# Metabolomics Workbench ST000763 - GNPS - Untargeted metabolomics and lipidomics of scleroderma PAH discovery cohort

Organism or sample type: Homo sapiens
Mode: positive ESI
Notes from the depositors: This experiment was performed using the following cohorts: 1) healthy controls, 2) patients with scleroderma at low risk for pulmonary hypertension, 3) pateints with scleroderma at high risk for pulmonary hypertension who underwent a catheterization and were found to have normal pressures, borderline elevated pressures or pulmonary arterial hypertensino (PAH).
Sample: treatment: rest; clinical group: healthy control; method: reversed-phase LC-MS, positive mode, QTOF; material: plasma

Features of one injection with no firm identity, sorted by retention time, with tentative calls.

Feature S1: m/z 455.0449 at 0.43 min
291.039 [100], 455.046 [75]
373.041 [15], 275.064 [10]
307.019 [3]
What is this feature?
Formula candidates: C12H16N4O13P+ (95% of fragment height).

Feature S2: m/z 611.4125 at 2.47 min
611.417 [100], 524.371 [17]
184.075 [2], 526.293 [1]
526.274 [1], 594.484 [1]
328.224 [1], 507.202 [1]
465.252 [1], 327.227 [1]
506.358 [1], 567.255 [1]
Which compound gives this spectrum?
Tentative composition C31H61N2NaO6P+.

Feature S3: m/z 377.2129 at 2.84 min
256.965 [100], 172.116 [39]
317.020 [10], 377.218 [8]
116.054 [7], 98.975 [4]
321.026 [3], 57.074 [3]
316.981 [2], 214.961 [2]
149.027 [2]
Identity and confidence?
Tentative composition C18H37N2S3+. Much of the strong signal is not assigned to this ion.

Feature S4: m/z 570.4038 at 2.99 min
377.341 [100] C25H45O2+, 570.401 [34] C31H56NO8+ (precursor)
517.349 [15], 553.372 [9] C31H53O8+ (loss of NH3)
401.342 [7] C27H45O2+, 419.352 [4]
499.339 [2], 473.362 [2]
443.360 [2], 535.362 [2]
442.343 [2]
Identity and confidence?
Tentatively CCCCCCCCCCCCCCCCCCCc1cc(O)cc(OC2OC(C(=O)O)C(O)C(O)C2O)c1 or a related isomer (C31H52O8, [M+NH4]+).
Ranked candidates for C31H52O8 [M+NH4]+: CCCCCCCCCCCCCCCCCCCc1cc(O)cc(OC2OC(C(=O)O)C(O)C(O)C2O)c1 0.70 | other 0.30

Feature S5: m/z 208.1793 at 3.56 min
124.088 [100] C6H10N3+ (loss of C6H12), 208.182 [100] C12H22N3+ (precursor)
166.134 [73] C9H16N3+ (loss of C3H6), 149.055 [64]
166.093 [28], 166.158 [16]
107.048 [13], 166.061 [12]
107.063 [10], 60.085 [10]
58.067 [9], 59.054 [2]
59.063 [2]
What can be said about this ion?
Ion C12H22N3+, likely [M+H]+ of C12H21N3; structure open.

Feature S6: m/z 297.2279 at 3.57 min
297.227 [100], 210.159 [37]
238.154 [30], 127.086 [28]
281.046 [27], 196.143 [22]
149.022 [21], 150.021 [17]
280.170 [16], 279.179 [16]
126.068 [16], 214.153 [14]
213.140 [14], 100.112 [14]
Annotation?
Mass differences fit C3H9N to 238.154. By mass alone: 100.112 C6H14N+.

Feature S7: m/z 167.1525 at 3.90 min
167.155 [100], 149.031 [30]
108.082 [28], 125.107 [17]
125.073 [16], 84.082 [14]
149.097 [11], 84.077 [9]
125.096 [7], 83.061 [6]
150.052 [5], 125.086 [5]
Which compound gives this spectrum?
Mass differences fit C3H6 to 125.107. By mass alone: 83.061 C4H7N2+.

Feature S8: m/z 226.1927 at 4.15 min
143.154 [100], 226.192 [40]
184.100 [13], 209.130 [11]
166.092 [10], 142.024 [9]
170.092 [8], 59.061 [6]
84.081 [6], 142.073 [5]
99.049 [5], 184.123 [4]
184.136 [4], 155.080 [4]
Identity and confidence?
By mass alone: 143.154 C8H19N2+, 84.081 C5H10N+, 59.061 C2H7N2+.

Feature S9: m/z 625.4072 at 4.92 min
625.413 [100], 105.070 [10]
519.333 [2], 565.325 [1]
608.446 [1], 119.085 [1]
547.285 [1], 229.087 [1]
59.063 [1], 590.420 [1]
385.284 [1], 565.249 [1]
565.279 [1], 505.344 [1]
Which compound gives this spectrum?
By mass alone: 119.085 C9H11+, 105.070 C8H9+.

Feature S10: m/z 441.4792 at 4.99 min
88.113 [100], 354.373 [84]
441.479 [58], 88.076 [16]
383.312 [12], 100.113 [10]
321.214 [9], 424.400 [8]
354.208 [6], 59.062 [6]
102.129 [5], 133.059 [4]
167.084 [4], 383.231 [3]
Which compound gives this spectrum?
Formula candidates: C28H61N2O+ (49% of fragment height). By mass alone: 100.113 C6H14N+, 88.113 C5H14N+, 88.076 C4H10NO+.

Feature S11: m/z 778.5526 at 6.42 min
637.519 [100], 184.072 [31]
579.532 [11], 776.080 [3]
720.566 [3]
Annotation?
Tentative composition C43H82KNO6P+. This ion alone may not settle the call.

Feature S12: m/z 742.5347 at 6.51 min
601.519 [100] C39H69O4+, 184.074 [52] C5H15NO4P+
Best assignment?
Tentative composition C41H77NO8P+.

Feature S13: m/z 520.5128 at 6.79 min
520.512 [100] C34H66NO2+ (precursor), 264.269 [67] C18H34N+
282.282 [19], 236.236 [12]
252.267 [8], 503.284 [5]
502.498 [5] C34H64NO+ (loss of H2O), 502.512 [5]
518.856 [2], 490.477 [2]
250.261 [2]
Identity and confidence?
Ion C34H66NO2+, likely [M+H-H2O]+ of C34H67NO3; structure open. Class: Sphingolipids. A better scan would help confirm this.

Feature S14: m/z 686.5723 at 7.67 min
669.549 [100] C43H73O5+ (loss of NH3), 686.569 [94] C43H76NO5+ (precursor)
339.287 [73], 651.540 [56] C43H71O4+ (loss of H2O + NH3)
387.286 [26], 313.262 [19]
365.310 [15] C26H39N+•, 365.298 [13]
651.503 [8], 363.289 [8] C23H39O3+
161.135 [5], 145.096 [5]
159.115 [4], 131.084 [4]
What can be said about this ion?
Tentative composition C43H76NO5+.

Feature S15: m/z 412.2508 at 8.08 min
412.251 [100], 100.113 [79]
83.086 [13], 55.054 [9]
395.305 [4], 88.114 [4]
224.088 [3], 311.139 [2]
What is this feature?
Formula candidates: C22H38NO4S+ (72% of fragment height). By mass alone: 100.113 C6H14N+, 83.086 C6H11+, 55.054 C4H7+.

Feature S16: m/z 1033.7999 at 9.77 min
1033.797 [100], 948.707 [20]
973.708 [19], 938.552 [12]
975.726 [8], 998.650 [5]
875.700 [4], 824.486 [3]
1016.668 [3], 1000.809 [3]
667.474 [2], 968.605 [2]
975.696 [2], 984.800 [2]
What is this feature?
Tentative composition C67H105N2O6+. This ion alone may not settle the call.

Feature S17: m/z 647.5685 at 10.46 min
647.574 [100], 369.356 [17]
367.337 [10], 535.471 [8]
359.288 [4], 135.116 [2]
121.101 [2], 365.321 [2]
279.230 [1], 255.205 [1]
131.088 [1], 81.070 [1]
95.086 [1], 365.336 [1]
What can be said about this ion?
By mass alone: 121.101 C9H13+, 95.086 C7H11+, 81.070 C6H9+.

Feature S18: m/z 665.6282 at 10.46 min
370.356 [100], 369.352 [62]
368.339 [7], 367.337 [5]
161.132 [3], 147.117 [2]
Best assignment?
Composition C46H81O2+; not identified further.

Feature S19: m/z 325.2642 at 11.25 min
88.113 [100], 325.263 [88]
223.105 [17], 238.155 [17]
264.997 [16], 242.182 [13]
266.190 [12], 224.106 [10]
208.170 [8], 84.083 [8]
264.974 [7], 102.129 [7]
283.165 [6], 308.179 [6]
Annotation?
Mass differences fit C3H9N to 266.190. By mass alone: 102.129 C6H16N+, 88.113 C5H14N+.

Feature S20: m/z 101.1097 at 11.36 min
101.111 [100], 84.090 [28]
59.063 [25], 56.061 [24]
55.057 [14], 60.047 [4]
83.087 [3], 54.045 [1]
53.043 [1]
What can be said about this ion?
Mass differences fit C3H6 to 59.063.

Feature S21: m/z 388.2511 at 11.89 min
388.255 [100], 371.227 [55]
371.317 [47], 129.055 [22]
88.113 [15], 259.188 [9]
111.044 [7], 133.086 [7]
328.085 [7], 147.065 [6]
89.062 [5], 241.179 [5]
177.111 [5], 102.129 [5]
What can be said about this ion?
By mass alone: 102.129 C6H16N+, 88.113 C5H14N+.

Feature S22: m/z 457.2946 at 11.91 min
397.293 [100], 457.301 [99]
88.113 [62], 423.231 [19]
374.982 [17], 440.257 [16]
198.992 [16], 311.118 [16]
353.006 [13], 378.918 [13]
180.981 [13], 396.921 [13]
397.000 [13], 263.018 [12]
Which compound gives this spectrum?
By mass alone: 88.113 C5H14N+.

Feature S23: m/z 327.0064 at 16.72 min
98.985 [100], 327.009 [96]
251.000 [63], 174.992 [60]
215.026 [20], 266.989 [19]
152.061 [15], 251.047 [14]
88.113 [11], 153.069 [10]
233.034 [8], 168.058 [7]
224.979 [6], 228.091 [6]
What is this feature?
Ion C9H19Cl3O4P+, likely [M+H]+ of C9H18Cl3O4P; structure open.

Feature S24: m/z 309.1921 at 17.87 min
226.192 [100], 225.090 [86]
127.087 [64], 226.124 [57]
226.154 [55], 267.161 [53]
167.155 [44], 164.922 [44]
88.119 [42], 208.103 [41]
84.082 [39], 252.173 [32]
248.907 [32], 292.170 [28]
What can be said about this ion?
Formula candidates: C15H25N4O3+ (38% of fragment height). If right, neutral C15H24N4O3, [M+H]+. Under C15H25N4O3+: peaks explained: 226.192 C12H24N3O+, 167.155 C10H19N2+, 127.087 C6H11N2O+, 84.082 C5H10N+.

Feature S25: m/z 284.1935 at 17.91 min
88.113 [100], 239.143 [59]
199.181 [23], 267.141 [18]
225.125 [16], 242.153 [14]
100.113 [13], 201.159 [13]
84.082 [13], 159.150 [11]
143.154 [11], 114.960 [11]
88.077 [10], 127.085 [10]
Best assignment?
By mass alone: 143.154 C8H19N2+, 100.113 C6H14N+, 88.113 C5H14N+.
